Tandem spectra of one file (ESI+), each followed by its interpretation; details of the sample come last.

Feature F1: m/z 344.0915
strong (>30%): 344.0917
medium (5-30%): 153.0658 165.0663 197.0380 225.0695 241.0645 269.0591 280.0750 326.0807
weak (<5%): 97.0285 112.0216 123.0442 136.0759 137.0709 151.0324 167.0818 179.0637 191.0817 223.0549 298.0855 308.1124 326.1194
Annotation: Assigned ions: 326.0807 C13H16N3O5S+, 269.0591 C11H13N2O4S+, 225.0695 C10H13N2O2S+, 197.0380 C8H9N2O2S+. Likely formula C13H17N3O6S ([M+H]+, ion C13H18N3O6S+). Confidence 0.72. It comes off at 2.6 min.

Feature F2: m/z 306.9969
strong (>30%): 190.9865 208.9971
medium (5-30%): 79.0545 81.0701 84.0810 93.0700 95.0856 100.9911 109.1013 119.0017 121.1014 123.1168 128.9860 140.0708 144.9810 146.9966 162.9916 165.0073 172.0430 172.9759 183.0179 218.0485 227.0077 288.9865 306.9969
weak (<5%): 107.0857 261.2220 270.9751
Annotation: Likely metal adduct ion. Confidence 0.55. It comes off at 2.6 min.

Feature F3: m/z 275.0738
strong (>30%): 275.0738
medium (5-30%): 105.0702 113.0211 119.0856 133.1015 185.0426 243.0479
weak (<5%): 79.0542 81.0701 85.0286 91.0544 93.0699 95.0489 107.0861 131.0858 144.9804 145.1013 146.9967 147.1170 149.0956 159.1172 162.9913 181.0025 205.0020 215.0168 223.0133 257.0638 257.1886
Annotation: Likely formula C9H16O8 ([M+Na]+, ion C9H16NaO8+). A better scan would help confirm this. Confidence 0.73. It comes off at 2.7 min.

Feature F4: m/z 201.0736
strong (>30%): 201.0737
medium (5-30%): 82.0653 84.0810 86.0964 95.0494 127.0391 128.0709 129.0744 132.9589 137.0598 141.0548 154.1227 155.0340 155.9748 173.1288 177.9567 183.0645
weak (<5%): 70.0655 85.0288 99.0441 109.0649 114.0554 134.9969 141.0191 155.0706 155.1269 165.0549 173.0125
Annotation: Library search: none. No confident formula. By mass alone: 141.0191 C6H5O4+, 128.0709 C6H10NO2+, 127.0391 C6H7O3+, 82.0653 C5H8N+, 70.0655 C4H8N+. It comes off at 2.7 min.

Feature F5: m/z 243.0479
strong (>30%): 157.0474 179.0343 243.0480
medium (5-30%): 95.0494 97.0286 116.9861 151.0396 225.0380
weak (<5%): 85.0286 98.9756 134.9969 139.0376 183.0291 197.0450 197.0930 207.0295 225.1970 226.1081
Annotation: Main product ions: 225.0380 C8H10NaO6+, 157.0474 C5H10NaO4+, 95.0494 C6H7O+. Ion formula probably C8H12NaO7+. It comes off at 2.7 min.

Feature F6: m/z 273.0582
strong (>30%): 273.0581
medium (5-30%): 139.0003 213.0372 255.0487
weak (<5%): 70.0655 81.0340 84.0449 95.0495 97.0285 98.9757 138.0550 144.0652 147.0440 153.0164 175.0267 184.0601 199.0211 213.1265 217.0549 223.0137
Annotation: Likely formula C9H14O8 ([M+Na]+, ion C9H14NaO8+). Confidence 0.87. It comes off at 2.8 min.

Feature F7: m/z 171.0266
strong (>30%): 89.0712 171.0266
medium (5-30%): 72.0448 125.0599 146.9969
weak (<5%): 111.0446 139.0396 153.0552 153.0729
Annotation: Ion formula probably C5H8NaO5+. A better scan would help confirm this. It comes off at 2.8 min.

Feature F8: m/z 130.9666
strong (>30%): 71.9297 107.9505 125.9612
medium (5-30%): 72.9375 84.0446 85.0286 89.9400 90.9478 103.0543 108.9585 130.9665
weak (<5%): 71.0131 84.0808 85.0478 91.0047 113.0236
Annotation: Likely inorganic or metal-containing ion. Confidence 0.80. It comes off at 2.8 min.

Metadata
Source given for the study: Solanum lycopersicum
MS platform: Q Exactive
Sample metadata: material: soil; extract: methanol-water (1:1); method: Scherzo column, positive ESI, Q Exactive
Study: Tomato Endophyte Positive Mode
